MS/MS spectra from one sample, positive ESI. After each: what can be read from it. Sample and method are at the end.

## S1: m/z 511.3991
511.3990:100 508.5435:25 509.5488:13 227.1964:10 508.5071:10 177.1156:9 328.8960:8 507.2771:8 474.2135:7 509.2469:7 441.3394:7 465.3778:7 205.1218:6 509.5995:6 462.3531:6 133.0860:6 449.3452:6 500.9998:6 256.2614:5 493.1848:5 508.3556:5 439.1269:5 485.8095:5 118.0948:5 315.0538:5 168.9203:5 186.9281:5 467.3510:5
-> Ion formula probably C28H56NaO6+. A better scan would help confirm this. tR 8.7 min.

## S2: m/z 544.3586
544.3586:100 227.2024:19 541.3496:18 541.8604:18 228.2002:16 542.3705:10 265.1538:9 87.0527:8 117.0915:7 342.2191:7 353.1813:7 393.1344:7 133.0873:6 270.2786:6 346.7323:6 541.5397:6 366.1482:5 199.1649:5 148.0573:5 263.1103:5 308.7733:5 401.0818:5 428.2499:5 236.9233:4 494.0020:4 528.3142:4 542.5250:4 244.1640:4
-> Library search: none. No confident formula. Low-mass fragments fit 117.0915 C6H13O2+. tR 8.7 min.

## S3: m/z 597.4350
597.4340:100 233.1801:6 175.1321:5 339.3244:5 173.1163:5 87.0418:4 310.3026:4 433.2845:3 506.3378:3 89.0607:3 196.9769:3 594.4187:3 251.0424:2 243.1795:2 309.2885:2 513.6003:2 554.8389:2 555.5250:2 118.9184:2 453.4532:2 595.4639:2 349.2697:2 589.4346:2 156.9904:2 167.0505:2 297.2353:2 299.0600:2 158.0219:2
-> Ion formula probably C32H62NaO8+. Another ion of the same compound would help confirm this. tR 8.7 min.

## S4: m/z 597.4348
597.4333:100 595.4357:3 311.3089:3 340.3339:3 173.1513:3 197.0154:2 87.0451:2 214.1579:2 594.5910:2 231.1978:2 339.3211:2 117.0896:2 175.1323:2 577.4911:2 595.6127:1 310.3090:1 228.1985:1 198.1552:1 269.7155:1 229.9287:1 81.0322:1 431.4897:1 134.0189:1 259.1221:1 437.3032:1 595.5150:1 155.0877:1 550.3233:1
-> Ion formula probably C32H62NaO8+. Another ion of the same compound would help confirm this. tR 8.7 min.

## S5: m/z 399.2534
299.1631:100[C19H23O3+] 399.2512:69[C25H35O4+ (precursor)] 199.0745:64[C13H11O2+] 101.0949:26[C6H13O+] 397.3460:16 300.1686:14 199.0455:12 379.1138:10 271.1602:9 228.1938:9 233.0081:9 397.2348:9 365.2605:8 379.1445:8 191.1879:8 382.7928:8 163.1485:7[C12H19+] 297.3015:7 357.2777:7 376.8601:7 200.0830:7 300.1416:7 295.8733:6 340.3308:6 351.8247:6 155.0568:6 178.9501:6 256.1765:6
-> Ion formula probably C25H35O4+. Estimated probability 0.84. tR 8.7 min.

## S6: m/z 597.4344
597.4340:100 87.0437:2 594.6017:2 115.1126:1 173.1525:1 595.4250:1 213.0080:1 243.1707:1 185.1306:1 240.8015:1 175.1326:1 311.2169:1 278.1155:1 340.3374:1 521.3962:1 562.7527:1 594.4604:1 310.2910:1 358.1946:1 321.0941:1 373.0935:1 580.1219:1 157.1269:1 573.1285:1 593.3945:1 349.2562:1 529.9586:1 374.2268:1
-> Ion formula probably C32H62NaO8+. Another ion of the same compound would help confirm this. tR 8.7 min.

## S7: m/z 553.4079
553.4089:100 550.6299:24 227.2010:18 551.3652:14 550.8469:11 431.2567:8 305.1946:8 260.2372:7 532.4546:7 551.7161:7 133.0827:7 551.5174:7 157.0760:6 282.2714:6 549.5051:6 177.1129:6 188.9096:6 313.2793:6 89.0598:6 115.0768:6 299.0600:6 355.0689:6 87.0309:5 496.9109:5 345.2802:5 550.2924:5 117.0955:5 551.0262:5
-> Composition C30H58NaO7+; not identified further. Another ion of the same compound would help confirm this. tR 8.8 min.

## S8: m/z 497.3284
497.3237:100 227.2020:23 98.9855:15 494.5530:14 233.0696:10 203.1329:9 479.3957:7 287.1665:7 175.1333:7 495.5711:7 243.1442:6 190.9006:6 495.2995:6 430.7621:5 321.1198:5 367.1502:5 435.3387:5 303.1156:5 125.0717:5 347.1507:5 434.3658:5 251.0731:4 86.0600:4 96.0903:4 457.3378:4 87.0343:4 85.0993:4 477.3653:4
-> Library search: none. No confident formula. Low-mass fragments fit 125.0717 C6H9N2O+, 86.0600 C4H8NO+. tR 8.8 min.

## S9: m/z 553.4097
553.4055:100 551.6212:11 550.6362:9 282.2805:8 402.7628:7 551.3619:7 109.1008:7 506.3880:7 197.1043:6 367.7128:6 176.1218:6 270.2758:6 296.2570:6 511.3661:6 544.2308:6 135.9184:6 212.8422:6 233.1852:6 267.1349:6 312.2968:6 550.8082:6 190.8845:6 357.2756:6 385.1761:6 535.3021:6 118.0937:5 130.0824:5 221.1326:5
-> Ion formula probably C30H58NaO7+. Another ion of the same compound would help confirm this. tR 8.8 min.

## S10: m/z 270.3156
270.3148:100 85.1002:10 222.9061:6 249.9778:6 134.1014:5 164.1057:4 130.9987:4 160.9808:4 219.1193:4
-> Composition C18H40N+; not identified further. tR 8.8 min.

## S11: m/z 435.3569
98.9849:100[H4O4P+] 433.2997:7 266.0766:6 197.0089:6 195.9980:5 297.1100:5 370.8244:5 247.2399:5 433.2345:5 197.9682:4 400.2825:4 191.0360:4 367.8427:4
-> [M+H]+ of C24H51O4P; best candidate, uncertain: Tris(2-ethylhexyl)phosphate, CCCCC(CC)COP(=O)(OCC(CC)CCCC)OCC(CC)CCCC. A better scan would help confirm this. Estimated probability 0.57. tR 8.8 min.
Chance of each structure for C24H51O4P [M+H]+: Tris(2-ethylhexyl)phosphate, CCCCC(CC)COP(=O)(OCC(CC)CCCC)OCC(CC)CCCC 57%; dodecyl dihexyl phosphate, CCCCCCCCCCCCOP(=O)(OCCCCCC)OCCCCCC 6%; trioctyl phosphate, CCCCCCCCOP(=O)(OCCCCCCCC)OCCCCCCCC 5%; something else 32%

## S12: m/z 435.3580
98.9841:100[H4O4P+] 433.2983:8 433.3581:7 115.0756:5 196.9923:5 123.1140:5 391.1839:5 267.0026:5 213.0113:4 111.1253:4 169.1976:4 181.9785:4 414.1604:4
-> Tentatively Tris(2-ethylhexyl)phosphate, CCCCC(CC)COP(=O)(OCC(CC)CCCC)OCC(CC)CCCC or a related isomer (C24H51O4P, [M+H]+). Estimated probability 0.55. tR 8.9 min.
Chance of each structure for C24H51O4P [M+H]+: Tris(2-ethylhexyl)phosphate, CCCCC(CC)COP(=O)(OCC(CC)CCCC)OCC(CC)CCCC 34%; didodecyl hydrogen phosphate, CCCCCCCCCCCCOP(=O)(O)OCCCCCCCCCCCC 3%; something else 63%

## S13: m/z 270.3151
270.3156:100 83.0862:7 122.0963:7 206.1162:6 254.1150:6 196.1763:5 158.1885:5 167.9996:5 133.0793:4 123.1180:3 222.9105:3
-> Ion formula probably C18H40N+. tR 8.9 min.

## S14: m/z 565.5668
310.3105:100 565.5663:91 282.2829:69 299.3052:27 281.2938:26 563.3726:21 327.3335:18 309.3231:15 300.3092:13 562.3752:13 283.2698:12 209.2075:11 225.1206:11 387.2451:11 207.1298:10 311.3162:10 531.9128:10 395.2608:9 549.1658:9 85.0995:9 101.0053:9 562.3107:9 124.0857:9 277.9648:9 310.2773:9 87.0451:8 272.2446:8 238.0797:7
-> Ion formula probably C36H73N2O2+. tR 8.9 min.

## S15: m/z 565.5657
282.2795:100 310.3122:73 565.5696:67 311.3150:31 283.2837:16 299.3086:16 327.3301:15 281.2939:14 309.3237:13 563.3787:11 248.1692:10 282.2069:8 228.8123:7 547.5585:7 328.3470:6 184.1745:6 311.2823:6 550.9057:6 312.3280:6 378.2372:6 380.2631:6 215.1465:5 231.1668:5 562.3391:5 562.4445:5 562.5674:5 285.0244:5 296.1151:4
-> Composition C36H73N2O2+; not identified further. A better scan would help confirm this. tR 8.9 min.

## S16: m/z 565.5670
565.5652:100[C36H73N2O2+ (precursor)] 282.2794:58[C18H36NO+] 310.3123:50 299.3057:15[C18H39N2O+] 311.3091:13 309.3267:11[C20H41N2+] 281.2967:8 327.3380:8[C20H43N2O+] 283.2827:7 562.3295:4 563.3425:4 215.1425:3 282.2410:3[C17H32NO2+] 133.0846:3 125.0563:3
-> [M+H]+ of C36H72N2O2; probably N-[2-(hexadecanoylamino)ethyl]octadecanamide, CCCCCCCCCCCCCCCCCC(=O)NCCNC(=O)CCCCCCCCCCCCCCC or a near isomer. A better scan would help confirm this. Estimated probability 0.74. tR 8.9 min.
Chance of each structure for C36H72N2O2 [M+H]+: N-[2-(hexadecanoylamino)ethyl]octadecanamide, CCCCCCCCCCCCCCCCCC(=O)NCCNC(=O)CCCCCCCCCCCCCCC 74%; something else 26%

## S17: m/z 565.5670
565.5671:100[C36H73N2O2+ (precursor)] 282.2796:51[C18H36NO+] 310.3113:50[C20H40NO+] 299.3068:15[C18H39N2O+] 283.2830:14 311.3131:14 309.3283:10 281.2971:9 327.3366:8[C20H43N2O+] 328.3420:6 300.3095:5 117.0900:3[C6H13O2+] 562.3246:3 215.1462:3
-> [M+H]+ of C36H72N2O2; probably N-[2-(hexadecanoylamino)ethyl]octadecanamide, CCCCCCCCCCCCCCCCCC(=O)NCCNC(=O)CCCCCCCCCCCCCCC or a near isomer. A better scan would help confirm this. Estimated probability 0.74. tR 9.0 min.
Chance of each structure for C36H72N2O2 [M+H]+: N-[2-(hexadecanoylamino)ethyl]octadecanamide, CCCCCCCCCCCCCCCCCC(=O)NCCNC(=O)CCCCCCCCCCCCCCC 74%; something else 26%

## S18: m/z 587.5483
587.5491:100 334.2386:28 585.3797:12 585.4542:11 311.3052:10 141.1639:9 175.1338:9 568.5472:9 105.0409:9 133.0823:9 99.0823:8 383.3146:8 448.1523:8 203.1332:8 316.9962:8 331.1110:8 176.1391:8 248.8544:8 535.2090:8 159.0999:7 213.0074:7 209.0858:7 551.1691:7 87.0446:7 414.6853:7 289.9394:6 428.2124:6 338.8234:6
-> Composition C36H72N2NaO2+; not identified further. Another ion of the same compound would help confirm this. tR 9.0 min.

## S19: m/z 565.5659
565.5659:100[C36H73N2O2+ (precursor)] 282.2795:74[C18H36NO+] 310.3099:71[C20H40NO+] 299.3065:22[C18H39N2O+] 311.3138:21 327.3342:18[C20H43N2O+] 283.2851:16 309.3251:14[C20H41N2+] 281.2936:11[C18H37N2+] 300.3117:5 328.3383:5
-> [M+H]+ of C36H72N2O2; probably N-[2-(hexadecanoylamino)ethyl]octadecanamide, CCCCCCCCCCCCCCCCCC(=O)NCCNC(=O)CCCCCCCCCCCCCCC or a near isomer. Estimated probability 0.72. tR 9.0 min.
Chance of each structure for C36H72N2O2 [M+H]+: N-[2-(hexadecanoylamino)ethyl]octadecanamide, CCCCCCCCCCCCCCCCCC(=O)NCCNC(=O)CCCCCCCCCCCCCCC 72%; something else 28%

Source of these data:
Organism: Homo sapiens
Acquired on: maXis
Study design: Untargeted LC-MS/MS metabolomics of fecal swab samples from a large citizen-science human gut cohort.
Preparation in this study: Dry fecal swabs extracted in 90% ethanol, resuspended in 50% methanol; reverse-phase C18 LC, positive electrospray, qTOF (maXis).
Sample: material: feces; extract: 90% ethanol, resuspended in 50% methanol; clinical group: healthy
Dataset: AmericanGut3K dataset
Keywords: Fecal
